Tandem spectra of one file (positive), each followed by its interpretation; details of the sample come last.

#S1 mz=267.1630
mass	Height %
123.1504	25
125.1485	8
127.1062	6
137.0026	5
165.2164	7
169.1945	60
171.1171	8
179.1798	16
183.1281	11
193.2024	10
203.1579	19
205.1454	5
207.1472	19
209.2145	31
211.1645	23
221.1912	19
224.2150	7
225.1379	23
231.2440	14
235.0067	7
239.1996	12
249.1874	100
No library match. No confident formula. Fragments with one fitting formula: 169.1945 C12H25+. Retention time: 7.5 min.

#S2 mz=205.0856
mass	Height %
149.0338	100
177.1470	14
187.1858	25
Best ion formula, uncertain: C12H13O3+. A better scan would help confirm this. Much of the strong signal is not assigned to this ion. Retention time: 7.2 min.

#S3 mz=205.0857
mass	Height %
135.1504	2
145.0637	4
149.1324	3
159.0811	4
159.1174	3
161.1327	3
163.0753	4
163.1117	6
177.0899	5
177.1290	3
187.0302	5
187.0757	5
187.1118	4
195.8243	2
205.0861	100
Best ion formula, uncertain: C12H13O3+. Retention time: 6.7 min.

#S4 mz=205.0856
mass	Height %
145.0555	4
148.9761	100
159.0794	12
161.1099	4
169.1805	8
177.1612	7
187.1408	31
Best ion formula, uncertain: C12H13O3+. A better scan would help confirm this. Much of the strong signal is not assigned to this ion. Retention time: 7.0 min.

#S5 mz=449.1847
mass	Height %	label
97.0045	7	CH6O3P+
117.0099	100
147.0206	50	C5H8O3P+
149.0361	13	C5H10O3P+
159.0206	6	C6H8O3P+
165.0311	26	C5H10O4P+
179.0467	14	C6H12O4P+
197.0573	6
210.9925	4	C5H9O5P2+
211.0518	4	C10H12O3P+
213.0077	16	C5H11O5P2+
215.0830	7	C10H16O3P+
243.0180	83	C6H13O6P2+
245.0939	5	C11H18O4P+
323.1773	4	C18H28O3P+
353.1870	8	C19H30O4P+ (CH5O3P lost)
361.0963	15	C15H23O6P2+ (C5H12O lost)
371.1986	5
417.1592	18	C19H31O6P2+ (CH4O lost)
449.1828	8	C20H35O7P2+ (precursor)
Best ion formula, uncertain: C20H35O7P2+. Estimated probability 0.58. Retention time: 6.6 min.

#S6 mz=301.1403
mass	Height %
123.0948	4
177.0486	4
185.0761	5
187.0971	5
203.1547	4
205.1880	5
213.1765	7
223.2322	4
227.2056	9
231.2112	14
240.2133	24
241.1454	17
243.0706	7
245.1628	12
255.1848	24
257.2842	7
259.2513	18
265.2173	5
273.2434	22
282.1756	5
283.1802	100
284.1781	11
Composition C16H22NaO4+; not identified further. Another ion of the same compound would help confirm this. Retention time: 7.3 min.

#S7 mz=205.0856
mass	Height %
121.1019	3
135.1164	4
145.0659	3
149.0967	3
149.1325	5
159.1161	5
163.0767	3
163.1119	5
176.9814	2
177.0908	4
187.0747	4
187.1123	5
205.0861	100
Best ion formula, uncertain: C12H13O3+. A better scan would help confirm this. Retention time: 7.4 min.

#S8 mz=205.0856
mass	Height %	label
106.9315	2
121.1012	4	C9H13+ (C3O3 lost)
135.0798	2	C9H11O+ (C3H2O2 lost)
145.0647	3	C10H9O+ (C2H4O2 lost)
149.1321	2
150.1314	2
159.1172	6
161.1320	3
163.0766	7	C10H11O2+ (C2H2O lost)
163.1114	5
177.0911	5	C11H13O2+ (CO lost)
187.0764	3	C12H11O2+ (H2O lost)
187.1124	3
205.0859	100	C12H13O3+ (precursor)
Best ion formula, uncertain: C12H13O3+. Estimated probability 0.80. Retention time: 7.2 min.

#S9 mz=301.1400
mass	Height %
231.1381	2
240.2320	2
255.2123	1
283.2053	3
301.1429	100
Best ion formula, uncertain: C16H22NaO4+. Retention time: 7.1 min.

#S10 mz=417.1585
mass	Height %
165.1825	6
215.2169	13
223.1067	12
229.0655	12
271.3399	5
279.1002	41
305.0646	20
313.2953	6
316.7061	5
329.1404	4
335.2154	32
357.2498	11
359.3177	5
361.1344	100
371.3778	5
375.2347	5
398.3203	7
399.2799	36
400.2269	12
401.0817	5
Best ion formula, uncertain: C19H31O6P2+. A better scan would help confirm this. Retention time: 6.7 min.

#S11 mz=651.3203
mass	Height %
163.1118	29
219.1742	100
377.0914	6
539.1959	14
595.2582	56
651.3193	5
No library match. Ranked ion formulas (unconfirmed): C30H51O15+ (score 0.28, explains 100%). Mass differences fit C4H8 to 595.2582. Retention time: 7.3 min.

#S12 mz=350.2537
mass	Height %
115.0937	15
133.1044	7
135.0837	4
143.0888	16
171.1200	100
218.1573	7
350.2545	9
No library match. Ranked ion formulas (unconfirmed): C21H36NOS+ (score 0.34, explains 81%). Retention time: 7.5 min.

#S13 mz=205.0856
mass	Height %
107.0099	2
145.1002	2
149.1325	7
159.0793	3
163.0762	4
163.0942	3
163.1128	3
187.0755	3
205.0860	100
Best ion formula, uncertain: C12H13O3+. Retention time: 7.0 min.

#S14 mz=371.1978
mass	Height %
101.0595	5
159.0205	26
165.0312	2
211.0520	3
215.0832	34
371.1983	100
Reads as metal adduct ion. Estimated probability 0.51. Retention time: 6.6 min.

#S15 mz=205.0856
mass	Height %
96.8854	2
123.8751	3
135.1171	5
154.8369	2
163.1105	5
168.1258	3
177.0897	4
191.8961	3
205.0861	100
Best ion formula, uncertain: C12H13O3+. A better scan would help confirm this. Retention time: 6.8 min.

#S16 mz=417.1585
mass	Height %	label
117.0097	2
147.0206	2	C5H8O3P+
147.1167	11	C11H15+
159.0803	1	C11H11O+
161.1322	1	C12H17+
165.0308	2
189.1638	2	C14H21+
210.9919	1	C5H9O5P2+
215.1428	3	C15H19O+
223.0517	3
229.0022	17	C5H11O6P2+
279.1142	3
305.0334	3	C11H15O6P2+
357.1452	1
361.0966	9	C15H23O6P2+ (C4H8 lost)
400.9853	1
417.1588	100	C19H31O6P2+ (precursor)
[M+H]+ of C19H30O6P2; best candidate, uncertain: CC(C)(C)c1ccc(OP2OCC3(COP(O)OC3)CO2)c(C(C)(C)C)c1. Estimated probability 0.58. Retention time: 6.7 min.
Candidates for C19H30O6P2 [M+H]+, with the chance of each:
58% CC(C)(C)c1ccc(OP2OCC3(COP(O)OC3)CO2)c(C(C)(C)C)c1
42% not listed

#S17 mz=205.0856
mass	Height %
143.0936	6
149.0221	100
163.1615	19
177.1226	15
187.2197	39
Best ion formula, uncertain: C12H13O3+. A better scan would help confirm this. Retention time: 7.4 min.

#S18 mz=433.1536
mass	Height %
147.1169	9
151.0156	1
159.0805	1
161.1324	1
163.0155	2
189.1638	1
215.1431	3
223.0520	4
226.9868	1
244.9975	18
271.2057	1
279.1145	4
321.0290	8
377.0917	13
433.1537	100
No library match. Ranked ion formulas (unconfirmed): C21H26N2O6P+ (score 0.15, explains 96%); C24H27NaO4P+ (score 0.14, explains 100%). Mass differences fit C4H8 to 377.0917. Fragments with one fitting formula: 161.1324 C12H17+, 147.1169 C11H15+. Retention time: 7.5 min.

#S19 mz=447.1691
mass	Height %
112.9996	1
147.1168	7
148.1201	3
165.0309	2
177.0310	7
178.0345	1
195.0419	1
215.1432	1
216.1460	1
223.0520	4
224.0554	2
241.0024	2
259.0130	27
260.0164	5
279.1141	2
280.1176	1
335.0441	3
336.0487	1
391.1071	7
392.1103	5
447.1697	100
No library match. No confident formula. Mass differences fit C4H8 to 391.1071. Fragments with one fitting formula: 147.1168 C11H15+. Retention time: 6.7 min.

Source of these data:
Organism: Homo sapiens
Instrument: LTQ Velos ETD
Method: LC-MS/MS lipidomics, positive mode
Clinical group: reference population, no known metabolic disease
Material: cerebrospinal fluid
Dataset: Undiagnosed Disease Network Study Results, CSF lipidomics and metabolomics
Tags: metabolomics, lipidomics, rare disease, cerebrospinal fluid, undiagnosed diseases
